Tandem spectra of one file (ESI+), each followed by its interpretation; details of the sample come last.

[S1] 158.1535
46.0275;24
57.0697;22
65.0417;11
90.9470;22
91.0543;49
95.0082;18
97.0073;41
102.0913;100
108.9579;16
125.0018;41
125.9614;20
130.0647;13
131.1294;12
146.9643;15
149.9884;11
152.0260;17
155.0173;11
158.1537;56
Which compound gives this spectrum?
The ion is C9H20NO+. Much of the strong signal is not assigned to this ion. tR 489 s.

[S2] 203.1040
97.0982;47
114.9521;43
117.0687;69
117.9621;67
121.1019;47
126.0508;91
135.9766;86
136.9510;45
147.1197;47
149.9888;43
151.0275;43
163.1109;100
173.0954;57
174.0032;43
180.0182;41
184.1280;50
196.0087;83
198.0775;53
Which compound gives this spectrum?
Fragments with one fitting formula: 121.1019 C9H13+. tR 480 s.

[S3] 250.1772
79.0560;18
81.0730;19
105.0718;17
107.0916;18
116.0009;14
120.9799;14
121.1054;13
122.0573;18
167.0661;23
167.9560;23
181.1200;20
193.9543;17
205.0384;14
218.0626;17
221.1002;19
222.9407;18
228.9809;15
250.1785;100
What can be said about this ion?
The ion is C13H25NNaO2+. This ion alone may not settle the call. Much of the strong signal is not assigned to this ion. tR 492 s.

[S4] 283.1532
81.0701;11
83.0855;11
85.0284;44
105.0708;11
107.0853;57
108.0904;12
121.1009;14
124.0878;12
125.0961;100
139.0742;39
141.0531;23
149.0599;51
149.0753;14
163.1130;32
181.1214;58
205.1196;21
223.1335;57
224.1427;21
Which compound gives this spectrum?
Likely formula C15H22O5 ([M+H]+, ion C15H23O5+). tR 485 s.
Fragment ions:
- 81.0701 = C6H9+
- 83.0855 = C6H11+
- 85.0284 = C4H5O2+ (loss of C11H18O3)
- 105.0708 = C8H9+ (loss of C7H14O5)
- 107.0853 = C8H11+ (loss of C7H12O5)
- 121.1009 = C9H13+ (loss of C6H10O5)
- 125.0961 = C8H13O+ (loss of C7H10O4)
- 149.0599 = C9H9O2+ (loss of C6H14O3)
- 181.1214 = C11H17O2+ (loss of C4H6O3)
- 223.1335 = C13H19O3+ (loss of C2H4O2)

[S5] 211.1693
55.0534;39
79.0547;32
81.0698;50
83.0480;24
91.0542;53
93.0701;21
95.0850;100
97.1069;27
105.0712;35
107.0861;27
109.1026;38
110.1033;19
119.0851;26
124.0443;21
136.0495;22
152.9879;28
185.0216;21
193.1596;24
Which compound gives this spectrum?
The ion is C13H23O2+. tR 495 s.

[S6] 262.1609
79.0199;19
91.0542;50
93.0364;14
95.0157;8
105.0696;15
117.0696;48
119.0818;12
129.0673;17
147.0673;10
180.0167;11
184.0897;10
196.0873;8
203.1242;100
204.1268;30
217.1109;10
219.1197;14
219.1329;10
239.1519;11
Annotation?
Fragments with one fitting formula: 117.0696 C9H9+, 105.0696 C8H9+, 91.0542 C7H7+. Possible markers: 91.0542 (benzyl or tropylium). tR 498 s.

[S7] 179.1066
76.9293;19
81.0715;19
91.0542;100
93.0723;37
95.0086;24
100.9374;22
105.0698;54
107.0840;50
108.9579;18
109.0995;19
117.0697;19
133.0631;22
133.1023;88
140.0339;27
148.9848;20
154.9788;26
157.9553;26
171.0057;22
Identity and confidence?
The ion is C11H15O2+. Much of the strong signal is not assigned to this ion. tR 476 s.

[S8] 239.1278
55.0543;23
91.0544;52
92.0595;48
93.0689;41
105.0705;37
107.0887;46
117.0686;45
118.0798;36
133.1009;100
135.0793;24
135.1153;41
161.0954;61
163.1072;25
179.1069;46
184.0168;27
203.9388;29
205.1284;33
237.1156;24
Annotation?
The ion is C13H19O4+. Much of the strong signal is not assigned to this ion. tR 470 s.

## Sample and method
Sample origin: Dictyotales
Acquired on: UHPLC-ESI-MS qTof
Preparation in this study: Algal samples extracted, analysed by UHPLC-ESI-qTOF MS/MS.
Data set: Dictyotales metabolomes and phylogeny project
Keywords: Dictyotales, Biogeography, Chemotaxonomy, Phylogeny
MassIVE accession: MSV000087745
